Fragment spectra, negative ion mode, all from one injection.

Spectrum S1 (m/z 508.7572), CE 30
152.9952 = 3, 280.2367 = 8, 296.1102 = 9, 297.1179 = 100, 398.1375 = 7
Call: Likely multiply charged ion. This ion alone may not settle the call. Retention 4.4 min.

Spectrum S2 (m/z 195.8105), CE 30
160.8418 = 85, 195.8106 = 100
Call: Likely inorganic or metal-containing ion. Retention 4.4 min.

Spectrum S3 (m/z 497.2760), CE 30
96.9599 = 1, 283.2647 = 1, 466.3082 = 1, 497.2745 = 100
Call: The ion is C26H41O9-. This ion alone may not settle the call. Retention 4.4 min.

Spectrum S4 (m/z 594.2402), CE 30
514.2825 = 100 [C26H44NO7S- loss of SO3], 515.2868 = 7
Call: Ion C26H44NO10S2-, likely [M-H]- of C26H45NO10S2; structure open. Retention 4.4 min.
Possible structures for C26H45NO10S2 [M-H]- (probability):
  0.12 CC(CCC(=O)NCCS(=O)(=O)O)C1CCC2C3C(OS(=O)(=O)O)CC4CC(O)CCC4(C)C3CC(O)C12C
  0.10 CC(CCC(=O)NCCS(=O)(=O)O)C1CCC2C3C(OS(=O)(=O)O)C(O)C4CC(O)CCC4(C)C3CCC12C
  0.10 3-Sulfocholyltaurine, CC(CCC(=O)NCCS(=O)(=O)O)C1CCC2C3C(O)CC4CC(OS(=O)(=O)O)CCC4(C)C3CC(O)C12C
  0.68 not listed

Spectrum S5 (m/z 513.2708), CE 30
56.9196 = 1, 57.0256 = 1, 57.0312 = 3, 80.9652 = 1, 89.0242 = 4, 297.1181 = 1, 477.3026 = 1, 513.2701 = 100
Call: Ion formula probably C26H41O10-. This ion alone may not settle the call. Retention 4.4 min.

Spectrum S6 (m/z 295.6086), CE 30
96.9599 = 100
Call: Likely inorganic or metal-containing ion. Retention 4.4 min.

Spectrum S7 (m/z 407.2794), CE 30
59.0137 = 1 [C2H3O2-], 80.9650 = 1, 307.1907 = 2 [C18H27O4-], 327.2184 = 1, 407.2778 = 100 [C24H39O5- precursor]
Call: The ion is C24H39O5-. This scan alone may not settle the call. Retention 4.4 min.

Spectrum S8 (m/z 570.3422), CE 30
180.0662 = 10 [C9H10NO3-], 464.3000 = 1 [C26H42NO6-], 525.1996 = 1, 526.3530 = 2 [C32H48NO5- loss of CO2], 532.1452 = 1, 534.1422 = 2, 570.3407 = 100 [C33H48NO7- precursor]
Call: Likely Tyr-CA, CC(CCC(=O)NC(Cc1ccc(O)cc1)C(=O)O)C1CCC2C3C(O)CC4CC(O)CCC4(C)C3CC(O)C12C or a close isomer (C33H49NO7, [M-H]-). Class: Steroids and steroid derivatives. Retention 4.4 min.
Possible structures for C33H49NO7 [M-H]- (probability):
  0.10 Tyr-CA, CC(CCC(=O)NC(Cc1ccc(O)cc1)C(=O)O)C1CCC2C3C(O)CC4CC(O)CCC4(C)C3CC(O)C12C
  0.05 Tyr-aMCA, CC(CCC(=O)NC(Cc1ccc(O)cc1)C(=O)O)C1CCC2C3C(O)C(O)C4CC(O)CCC4(C)C3CCC12C (in silico)
  0.03 CC(CCC(=O)NC(Cc1ccc(O)cc1)C(=O)O)C1C(O)CC2C3C(O)CC4CC(O)CCC4(C)C3CCC21C (in silico)
  0.82 not listed

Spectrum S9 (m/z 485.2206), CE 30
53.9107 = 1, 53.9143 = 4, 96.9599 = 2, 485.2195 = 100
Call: Ion formula probably C24H37O8S-. Retention 4.4 min.

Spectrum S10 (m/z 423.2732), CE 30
209.1291 = 1, 359.2691 = 1, 405.2637 = 5 [C24H37O5- loss of H2O], 423.2732 = 100 [C24H39O6- precursor]
Call: Ion C24H39O6-, likely [M-H]- of C24H40O6; structure open. This scan alone may not settle the call. Retention 4.5 min.
Possible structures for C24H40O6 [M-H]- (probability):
  0.11 CC(C(O)CC(=O)O)C1CCC2C3C(O)CC4CC(O)CCC4(C)C3CC(O)C12C
  0.89 not listed

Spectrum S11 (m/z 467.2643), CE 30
78.9591 = 6, 152.9961 = 4, 171.0060 = 11, 207.9937 = 4, 375.1928 = 6, 421.2586 = 100 [C24H37O6- loss of CH2O2], 422.2613 = 4
Call: Ion formula probably C25H39O8-. This ion alone may not settle the call. Retention 4.5 min.

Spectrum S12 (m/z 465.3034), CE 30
78.9590 = 1, 96.9599 = 9 [HO4S-], 152.9957 = 5, 171.0069 = 1, 419.2419 = 1, 465.3034 = 100 [C27H45O4S- precursor]
Call: Ion C27H45O4S-, likely [M-H]- of C27H46O4S; structure open. Class: Steroids and steroid derivatives. This scan alone may not settle the call. Retention 4.5 min.
Possible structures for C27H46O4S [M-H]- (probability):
  0.33 cholesterol sulfate, CC(C)CCCC(C)C1CCC2C3CC=C4CC(OS(=O)(=O)O)CCC4(C)C3CCC12C
  0.13 CC(C)CCCC(C)C1CCC2C3CC=C4C(OS(=O)(=O)O)CCCC4(C)C3CCC12C
  0.07 CC(CCC(C)(C)C)C1CCC2C3CC=C4CC(OS(=O)(=O)O)CCC4(C)C3CCC12C
  0.06 CC(C)CCCC(C)C1CC2C3CC=C4CC(OS(=O)(=O)O)CCC4(C)C3CCC2(C)C1
  0.04 CC(C)CCCC(C)C1CCC2C3CC=C4CCCC(OS(=O)(=O)O)C4(C)C3CCC12C
  0.37 not listed

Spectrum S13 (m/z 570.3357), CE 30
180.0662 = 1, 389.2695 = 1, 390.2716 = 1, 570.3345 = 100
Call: Ion formula probably C33H46NO7-. What was isolated is the M+2 isotope of that ion. Retention 4.5 min.

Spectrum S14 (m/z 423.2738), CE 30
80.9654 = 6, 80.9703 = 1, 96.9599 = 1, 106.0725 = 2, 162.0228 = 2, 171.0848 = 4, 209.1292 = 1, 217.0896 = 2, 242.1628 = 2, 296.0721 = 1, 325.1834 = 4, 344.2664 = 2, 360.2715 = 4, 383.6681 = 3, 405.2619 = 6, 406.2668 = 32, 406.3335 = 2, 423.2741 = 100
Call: The ion is C24H39O6-. This scan alone may not settle the call. Retention 4.5 min.

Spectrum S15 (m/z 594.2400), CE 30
514.2826 = 100 [C26H44NO7S- loss of SO3], 515.2868 = 7
Call: Ion C26H44NO10S2-, likely [M-H]- of C26H45NO10S2; structure open. Class: Steroids and steroid derivatives. Retention 4.5 min.
Possible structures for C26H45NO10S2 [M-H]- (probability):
  0.12 CC(CCC(=O)NCCS(=O)(=O)O)C1CCC2C3C(OS(=O)(=O)O)CC4CC(O)CCC4(C)C3CC(O)C12C
  0.10 CC(CCC(=O)NCCS(=O)(=O)O)C1CCC2C3C(OS(=O)(=O)O)C(O)C4CC(O)CCC4(C)C3CCC12C
  0.10 3-Sulfocholyltaurine, CC(CCC(=O)NCCS(=O)(=O)O)C1CCC2C3C(O)CC4CC(OS(=O)(=O)O)CCC4(C)C3CC(O)C12C
  0.68 not listed

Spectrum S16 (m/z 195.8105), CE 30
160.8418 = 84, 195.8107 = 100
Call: Likely inorganic or metal-containing ion. This scan alone may not settle the call. Retention 4.5 min.

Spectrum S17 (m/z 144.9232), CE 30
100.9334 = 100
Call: Likely inorganic or metal-containing ion. This scan alone may not settle the call. Retention 4.5 min.

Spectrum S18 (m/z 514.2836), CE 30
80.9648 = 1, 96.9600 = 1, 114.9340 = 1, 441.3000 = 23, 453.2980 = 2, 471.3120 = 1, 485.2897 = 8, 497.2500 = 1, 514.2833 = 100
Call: Ion formula probably C26H44NO7S-. This scan alone may not settle the call. Retention 4.5 min.

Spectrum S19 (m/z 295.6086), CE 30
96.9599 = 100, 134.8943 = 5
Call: Likely inorganic or metal-containing ion. Retention 4.5 min.

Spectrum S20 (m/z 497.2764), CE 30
96.9603 = 1, 283.2639 = 1 [C18H35O2-], 335.2217 = 1 [C20H31O4-], 497.2755 = 100 [C26H41O9- precursor]
Call: Ion formula probably C26H41O9-. This ion alone may not settle the call. Retention 4.5 min.

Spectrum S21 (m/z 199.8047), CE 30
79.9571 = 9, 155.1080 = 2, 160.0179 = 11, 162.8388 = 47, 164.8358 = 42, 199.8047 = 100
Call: Likely inorganic or metal-containing ion. Retention 4.5 min.

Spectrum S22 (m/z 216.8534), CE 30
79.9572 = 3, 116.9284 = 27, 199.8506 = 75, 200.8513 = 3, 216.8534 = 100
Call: Likely inorganic or metal-containing ion. Retention 4.5 min.

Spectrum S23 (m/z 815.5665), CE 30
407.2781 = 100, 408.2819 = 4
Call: The ion is C48H79O10-. Retention 4.5 min.

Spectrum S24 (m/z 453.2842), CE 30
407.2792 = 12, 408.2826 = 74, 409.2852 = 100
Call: The ion is C25H41O7-. Much of the strong signal is not assigned to this ion. Retention 4.5 min.

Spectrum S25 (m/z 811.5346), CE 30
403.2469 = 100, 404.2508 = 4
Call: The ion is C48H75O10-. This scan alone may not settle the call. Retention 4.5 min.

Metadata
Source: Mus musculus
Acquired on: Thermo Orbitrap Exploris 120
Extract: 80% methanol-water
Strain: C57BL/6J
Time: 8 weeks
Dose: 24 mg/kg
Material: ileal contents
Treatment: sodium fluoride (gavage)
Project: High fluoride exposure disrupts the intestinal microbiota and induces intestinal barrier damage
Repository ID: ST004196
